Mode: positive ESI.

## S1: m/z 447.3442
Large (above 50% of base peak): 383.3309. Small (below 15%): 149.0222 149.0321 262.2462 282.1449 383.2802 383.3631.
Likely formula C28H46O4 ([M+H]+, ion C28H47O4+). A better scan would help confirm this. RT = 5.3 min.
Assigned peaks: 383.3309 C27H43O+

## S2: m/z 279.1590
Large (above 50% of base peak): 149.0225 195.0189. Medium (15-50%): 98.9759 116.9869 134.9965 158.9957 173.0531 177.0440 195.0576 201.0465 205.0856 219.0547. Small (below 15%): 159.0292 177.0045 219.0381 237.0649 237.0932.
Likely formula C16H22O4 ([M+H]+, ion C16H23O4+). Some main peaks are unassigned, so the spectrum may be mixed. RT = 5.3 min

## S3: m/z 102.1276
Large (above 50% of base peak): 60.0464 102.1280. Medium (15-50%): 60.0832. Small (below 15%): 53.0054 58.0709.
Best ion formula, uncertain: C6H16N+. Some main peaks are unassigned, so the spectrum may be mixed. RT = 7.7 min

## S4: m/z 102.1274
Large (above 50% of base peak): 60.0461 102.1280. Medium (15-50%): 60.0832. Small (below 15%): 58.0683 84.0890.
Best ion formula, uncertain: C6H16N+. RT = 8.0 min

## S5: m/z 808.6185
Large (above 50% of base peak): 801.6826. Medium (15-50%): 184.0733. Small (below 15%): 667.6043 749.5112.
Best ion formula, uncertain: C47H87NO7P+. A better scan would help confirm this. RT = 8.0 min

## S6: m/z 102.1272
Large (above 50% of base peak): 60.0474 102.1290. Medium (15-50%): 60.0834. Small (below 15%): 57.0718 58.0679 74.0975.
Best ion formula, uncertain: C6H16N+. RT = 8.4 min

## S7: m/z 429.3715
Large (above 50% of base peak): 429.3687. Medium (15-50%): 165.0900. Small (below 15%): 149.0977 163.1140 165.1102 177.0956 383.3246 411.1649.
Tentative formulas, best first: C29H49O2+ (33% of fragment height). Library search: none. RT = 8.8 min

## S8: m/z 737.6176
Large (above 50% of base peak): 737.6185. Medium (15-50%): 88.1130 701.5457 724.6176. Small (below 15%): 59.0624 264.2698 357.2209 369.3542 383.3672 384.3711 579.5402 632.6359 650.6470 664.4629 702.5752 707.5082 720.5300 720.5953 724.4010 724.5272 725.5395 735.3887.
Best ion formula, uncertain: C47H81N2O4+. This ion alone may not settle the call. RT = 8.9 min

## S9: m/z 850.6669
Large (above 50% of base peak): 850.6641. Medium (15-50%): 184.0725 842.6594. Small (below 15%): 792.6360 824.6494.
Best ion formula, uncertain: C50H93NO7P+. RT = 8.0 min

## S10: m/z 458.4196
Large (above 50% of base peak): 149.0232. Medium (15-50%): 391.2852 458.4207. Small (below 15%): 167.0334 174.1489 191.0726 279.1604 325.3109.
Composition C27H56NO4+; not identified further. A better scan would help confirm this. RT = 5.3 min

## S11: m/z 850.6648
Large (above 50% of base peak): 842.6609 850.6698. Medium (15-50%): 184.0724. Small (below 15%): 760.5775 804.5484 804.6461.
Best ion formula, uncertain: C50H93NO7P+. Some main peaks are unassigned, so the spectrum may be mixed. RT = 8.3 min

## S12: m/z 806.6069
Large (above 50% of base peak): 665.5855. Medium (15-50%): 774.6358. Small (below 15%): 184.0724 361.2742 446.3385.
Composition C47H85NO7P+; not identified further. RT = 7.9 min

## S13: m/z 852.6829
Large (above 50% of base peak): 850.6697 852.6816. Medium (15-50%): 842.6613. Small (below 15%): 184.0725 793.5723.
Best ion formula, uncertain: C50H95NO7P+. A better scan would help confirm this. RT = 8.3 min

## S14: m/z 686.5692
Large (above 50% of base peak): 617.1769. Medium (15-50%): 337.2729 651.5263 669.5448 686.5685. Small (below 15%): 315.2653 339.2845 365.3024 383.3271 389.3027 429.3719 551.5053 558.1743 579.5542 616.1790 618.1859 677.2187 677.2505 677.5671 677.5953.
Best ion formula, uncertain: C43H76NO5+. RT = 7.7 min

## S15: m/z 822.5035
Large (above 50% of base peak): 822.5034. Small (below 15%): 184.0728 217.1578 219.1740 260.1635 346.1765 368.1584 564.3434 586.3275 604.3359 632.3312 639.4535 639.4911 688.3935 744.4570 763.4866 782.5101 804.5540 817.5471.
Best ion formula, uncertain: C48H69N3NaO7+. RT = 5.3 min.
Assigned peaks: 219.1740 C15H23O+; 744.4570 C42H63N3NaO7+; 822.5034 C48H69N3NaO7+ (precursor)
Structure candidates for C48H69N3O7 [M+Na]+, most likely first: 0.05 CC(C)(C)c1cc(Cn2c(=O)n(Cc3cc(C(C)(C)C)c(O)c(C(C)(C)C)c3)c(=O)n(C(O)c3cc(C(C)(C)C)c(O)c(C(C)(C)C)c3)c2=O)cc(C(C)(C)C)c1O (in silico); 0.05 CC(C)(C)c1cc(Cn2c(=O)n(Cc3cc(C(C)(C)C)c(O)c(C(C)(C)C)c3)c(=O)n(Cc3cc(C(C)(C)C)c(O)c(C(C)(C)CO)c3)c2=O)cc(C(C)(C)C)c1O (in silico); 0.03 CC(C)(C)c1cc(Cn2c(=O)n(Cc3cc(C(C)(C)C)c(O)c(C(C)(C)C)c3)c(=O)n(Cc3cc(C(C)(C)C)c(O)c(C(C)(C)C)c3O)c2=O)cc(C(C)(C)C)c1O (in silico); 0.87 none of these

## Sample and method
Species: Mus musculus
Preparation in this study: Plasma from 10-month-old offspring analysed by untargeted QTOF LC-MS; pooled plasma, experiment pool and lipid standard runs included.
Material: plasma
Time: 10 months
Treatment: maternal control diet, no BPA
Dataset: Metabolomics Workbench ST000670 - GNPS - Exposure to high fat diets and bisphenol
